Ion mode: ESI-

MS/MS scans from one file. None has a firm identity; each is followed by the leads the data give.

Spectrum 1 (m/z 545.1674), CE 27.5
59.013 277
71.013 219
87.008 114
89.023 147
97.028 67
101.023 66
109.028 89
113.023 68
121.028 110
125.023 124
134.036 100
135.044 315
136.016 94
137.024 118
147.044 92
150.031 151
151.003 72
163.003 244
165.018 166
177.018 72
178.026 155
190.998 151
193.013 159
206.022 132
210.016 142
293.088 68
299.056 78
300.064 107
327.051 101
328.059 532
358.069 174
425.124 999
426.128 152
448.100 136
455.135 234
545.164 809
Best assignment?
Formula candidates: C28H25N4O8- (score 0.11, explains 92%).

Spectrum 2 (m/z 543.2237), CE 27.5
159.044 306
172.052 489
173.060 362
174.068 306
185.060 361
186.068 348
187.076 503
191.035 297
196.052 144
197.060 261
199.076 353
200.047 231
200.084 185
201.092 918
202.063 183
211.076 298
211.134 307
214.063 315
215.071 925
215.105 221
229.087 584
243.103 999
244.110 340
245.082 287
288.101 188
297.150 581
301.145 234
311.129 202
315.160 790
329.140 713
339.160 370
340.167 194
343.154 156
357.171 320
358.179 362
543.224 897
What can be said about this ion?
Best ion formula, uncertain: C29H35O10-.
Fragment ions: m/z 543.224 C29H35O10- precursor; m/z 358.179 C21H26O5-•; m/z 357.171 C21H25O5- loss of C8H10O5; m/z 343.154 C20H23O5-; m/z 340.167 C21H24O4-•; m/z 339.160 C21H23O4-; m/z 329.140 C19H21O5-; m/z 315.160 C19H23O4-; m/z 311.129 C19H19O4-; m/z 301.145 C18H21O4-; m/z 297.150 C19H21O3-; m/z 288.101 C16H16O5-•; m/z 245.082 C14H13O4-; m/z 244.110 C15H16O3-•; m/z 243.103 C15H15O3-; m/z 229.087 C14H13O3-; m/z 215.071 C13H11O3-; m/z 214.063 C13H10O3-•; m/z 211.134 C12H19O3-; m/z 211.076 C14H11O2-; m/z 202.063 C12H10O3-•; m/z 201.092 C13H13O2-; m/z 200.084 C13H12O2-•; m/z 200.047 C12H8O3-•; m/z 199.076 C13H11O2-; m/z 197.060 C13H9O2-; m/z 191.035 C10H7O4-; m/z 187.076 C12H11O2-; m/z 186.068 C12H10O2-•; m/z 185.060 C12H9O2-; m/z 174.068 C11H10O2-•; m/z 173.060 C11H9O2-; m/z 172.052 C11H8O2-•; m/z 159.044 C10H7O2-

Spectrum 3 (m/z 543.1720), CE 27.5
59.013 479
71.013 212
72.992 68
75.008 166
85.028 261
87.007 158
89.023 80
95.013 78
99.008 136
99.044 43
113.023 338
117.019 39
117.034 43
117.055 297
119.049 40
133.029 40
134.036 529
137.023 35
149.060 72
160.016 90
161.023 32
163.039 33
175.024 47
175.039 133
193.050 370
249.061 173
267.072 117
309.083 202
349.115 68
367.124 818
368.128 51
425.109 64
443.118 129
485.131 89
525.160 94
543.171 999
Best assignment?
Formula candidates: C25H27N4O10- (score 0.18, explains 93%).
